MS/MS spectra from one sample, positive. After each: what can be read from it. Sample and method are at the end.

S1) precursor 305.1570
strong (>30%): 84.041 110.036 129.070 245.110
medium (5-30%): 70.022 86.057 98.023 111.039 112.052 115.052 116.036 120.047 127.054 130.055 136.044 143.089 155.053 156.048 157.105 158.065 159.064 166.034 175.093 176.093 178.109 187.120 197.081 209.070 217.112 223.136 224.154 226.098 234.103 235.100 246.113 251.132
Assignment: By mass alone: 127.054 C10H7+, 98.023 C4H4NO2+. No confident formula. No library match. RT = 0.5 min

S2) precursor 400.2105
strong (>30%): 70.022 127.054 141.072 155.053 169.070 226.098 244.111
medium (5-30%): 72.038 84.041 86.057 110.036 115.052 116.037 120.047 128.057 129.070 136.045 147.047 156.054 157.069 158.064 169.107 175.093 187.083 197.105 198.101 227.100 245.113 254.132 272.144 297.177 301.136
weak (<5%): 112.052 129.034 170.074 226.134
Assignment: By mass alone: 127.054 C10H7+. No confident formula. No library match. RT = 0.5 min

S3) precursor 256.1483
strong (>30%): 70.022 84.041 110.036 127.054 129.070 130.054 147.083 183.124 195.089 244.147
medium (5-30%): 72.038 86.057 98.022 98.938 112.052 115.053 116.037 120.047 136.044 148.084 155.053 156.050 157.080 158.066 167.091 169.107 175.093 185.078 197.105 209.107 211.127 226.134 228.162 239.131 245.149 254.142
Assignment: No confident formula. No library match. RT = 0.6 min

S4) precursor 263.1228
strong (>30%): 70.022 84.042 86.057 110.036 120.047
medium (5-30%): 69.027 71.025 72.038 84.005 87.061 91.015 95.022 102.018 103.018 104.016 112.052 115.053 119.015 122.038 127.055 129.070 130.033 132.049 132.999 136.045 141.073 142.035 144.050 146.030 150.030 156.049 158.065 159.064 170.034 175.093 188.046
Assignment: By mass alone: 127.055 C10H7+, 102.018 C3H4NO3+. No confident formula. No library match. RT = 0.7 min

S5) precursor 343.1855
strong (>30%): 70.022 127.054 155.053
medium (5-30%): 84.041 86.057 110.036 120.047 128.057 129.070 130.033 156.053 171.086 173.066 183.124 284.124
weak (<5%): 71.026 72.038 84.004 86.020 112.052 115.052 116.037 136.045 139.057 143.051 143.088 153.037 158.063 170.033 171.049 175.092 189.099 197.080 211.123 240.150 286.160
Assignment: By mass alone: 127.054 C10H7+. No confident formula. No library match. RT = 0.8 min

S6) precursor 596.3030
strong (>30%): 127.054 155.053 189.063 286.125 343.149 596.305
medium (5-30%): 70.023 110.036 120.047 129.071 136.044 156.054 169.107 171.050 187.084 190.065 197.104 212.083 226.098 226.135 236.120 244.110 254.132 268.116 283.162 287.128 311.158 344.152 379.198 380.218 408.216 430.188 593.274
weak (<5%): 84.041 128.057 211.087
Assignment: By mass alone: 127.054 C10H7+. No confident formula. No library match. RT = 0.8 min

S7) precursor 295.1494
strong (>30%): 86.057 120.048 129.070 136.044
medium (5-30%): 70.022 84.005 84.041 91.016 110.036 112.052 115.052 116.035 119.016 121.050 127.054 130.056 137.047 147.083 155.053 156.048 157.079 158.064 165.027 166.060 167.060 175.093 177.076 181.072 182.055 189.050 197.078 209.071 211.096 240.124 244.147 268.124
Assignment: By mass alone: 127.054 C10H7+, 116.035 C4H6NO3+. No confident formula. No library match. RT = 0.9 min

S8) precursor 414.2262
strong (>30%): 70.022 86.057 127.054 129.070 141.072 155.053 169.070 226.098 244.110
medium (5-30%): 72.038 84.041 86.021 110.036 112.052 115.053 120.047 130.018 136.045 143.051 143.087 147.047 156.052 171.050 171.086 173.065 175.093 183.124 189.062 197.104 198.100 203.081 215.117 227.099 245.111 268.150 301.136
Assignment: By mass alone: 127.054 C10H7+. No confident formula. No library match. RT = 0.9 min

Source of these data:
Species: Paenibacillus
Mass spectrometer: impact HD
Preparation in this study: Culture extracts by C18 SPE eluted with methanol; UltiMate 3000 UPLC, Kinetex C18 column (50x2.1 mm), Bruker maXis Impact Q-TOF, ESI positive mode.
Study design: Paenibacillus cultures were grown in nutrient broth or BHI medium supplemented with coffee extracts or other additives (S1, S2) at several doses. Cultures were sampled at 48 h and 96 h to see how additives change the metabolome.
Material: bacterial culture extract
Medium: Nutrient Broth
Time: 96 h
Title: Paenibacillus spp with coffee extracts Pilot 1
